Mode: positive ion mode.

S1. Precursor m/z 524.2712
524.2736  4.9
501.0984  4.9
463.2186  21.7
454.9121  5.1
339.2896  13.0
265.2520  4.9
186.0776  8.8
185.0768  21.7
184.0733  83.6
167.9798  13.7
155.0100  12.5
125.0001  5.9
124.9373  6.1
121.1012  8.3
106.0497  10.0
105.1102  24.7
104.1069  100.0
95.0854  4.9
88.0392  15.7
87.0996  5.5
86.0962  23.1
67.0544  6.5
Small ions: 121.1012 C9H13+, 106.0497 C3H8NO3+, 104.1069 C5H14NO+, 88.0392 C3H6NO2+, 86.0962 C5H12N+, 67.0544 C5H7+. No formula scored well. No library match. tR 5.4 min.

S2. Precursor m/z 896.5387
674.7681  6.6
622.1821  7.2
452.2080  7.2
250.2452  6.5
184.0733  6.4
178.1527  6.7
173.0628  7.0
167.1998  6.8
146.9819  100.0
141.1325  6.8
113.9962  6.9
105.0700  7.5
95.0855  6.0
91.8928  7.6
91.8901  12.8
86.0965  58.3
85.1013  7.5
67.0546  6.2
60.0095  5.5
Small ions: 105.0700 C8H9+, 95.0855 C7H11+, 86.0965 C5H12N+, 85.1013 C6H13+, 67.0546 C5H7+. No formula scored well. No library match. tR 6.7 min.

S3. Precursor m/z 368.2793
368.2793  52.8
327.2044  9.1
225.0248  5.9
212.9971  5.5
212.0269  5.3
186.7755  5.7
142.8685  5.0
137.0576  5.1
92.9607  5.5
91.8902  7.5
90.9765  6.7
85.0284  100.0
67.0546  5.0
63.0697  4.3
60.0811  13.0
Composition C21H38NO4+; not identified further. This scan alone may not settle the call. tR 4.5 min.
Peak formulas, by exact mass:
  368.2793 = C21H38NO4+ precursor
  85.0284 = C4H5O2+
  67.0546 = C5H7+
  60.0811 = C3H10N+

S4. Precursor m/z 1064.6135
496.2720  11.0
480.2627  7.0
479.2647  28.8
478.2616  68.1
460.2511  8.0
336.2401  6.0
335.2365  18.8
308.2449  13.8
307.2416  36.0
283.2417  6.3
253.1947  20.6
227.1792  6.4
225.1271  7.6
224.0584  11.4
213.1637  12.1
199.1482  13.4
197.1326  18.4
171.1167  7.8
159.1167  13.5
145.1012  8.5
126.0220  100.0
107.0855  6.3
Small ions: 171.1167 C13H15+, 159.1167 C12H15+, 145.1012 C11H13+, 107.0855 C8H11+. No formula scored well. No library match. tR 3.4 min.

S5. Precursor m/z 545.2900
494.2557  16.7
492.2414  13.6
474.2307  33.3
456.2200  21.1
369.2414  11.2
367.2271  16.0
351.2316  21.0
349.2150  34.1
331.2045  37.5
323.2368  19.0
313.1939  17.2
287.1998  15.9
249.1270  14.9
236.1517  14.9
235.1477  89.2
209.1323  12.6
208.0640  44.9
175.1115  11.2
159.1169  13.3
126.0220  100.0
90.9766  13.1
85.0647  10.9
Tentative composition C26H45N2O8S+. tR 3.2 min.
Peak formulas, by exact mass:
  492.2414 = C26H38NO6S+ loss of 2 H2O + NH3
  474.2307 = C26H36NO5S+ loss of H9NO3
  456.2200 = C26H34NO4S+ loss of H11NO4
  313.1939 = C16H29N2O2S+
  287.1998 = C19H27O2+
  208.0640 = C7H14NO4S+
  175.1115 = C12H15O+
  159.1169 = C12H15+
  126.0220 = C2H8NO3S+
  85.0647 = C5H9O+

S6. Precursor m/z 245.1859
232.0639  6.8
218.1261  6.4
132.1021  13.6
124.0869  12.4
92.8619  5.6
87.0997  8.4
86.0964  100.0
[M+H]+ of C12H24N2O3; a weak lead is Leucylleucine, CC(C)CC(N)C(=O)NC(CC(C)C)C(=O)O or something close to it. tR 2.3 min.
Peak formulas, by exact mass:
  132.1021 = C6H14NO2+
  86.0964 = C5H12N+
Possible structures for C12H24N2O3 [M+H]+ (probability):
  Leucylleucine, CC(C)CC(N)C(=O)NC(CC(C)C)C(=O)O 51%
  H-Leu-Ile-OH, CCC(C)C(NC(=O)C(N)CC(C)C)C(=O)O 5%
  H-Ile-Leu-OH, CCC(C)C(N)C(=O)NC(CC(C)C)C(=O)O 4%
  Isoleucylisoleucine, CCC(C)C(N)C(=O)NC(C(=O)O)C(C)CC 3%
  not listed 37%

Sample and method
Sample origin: Mus sp.
Acquired on: Q Exactive
Material: small intestine lumen contents
Title: Mice GI lumen contents
Keywords: Metabolomics, Mice, Mice GI contents
MassIVE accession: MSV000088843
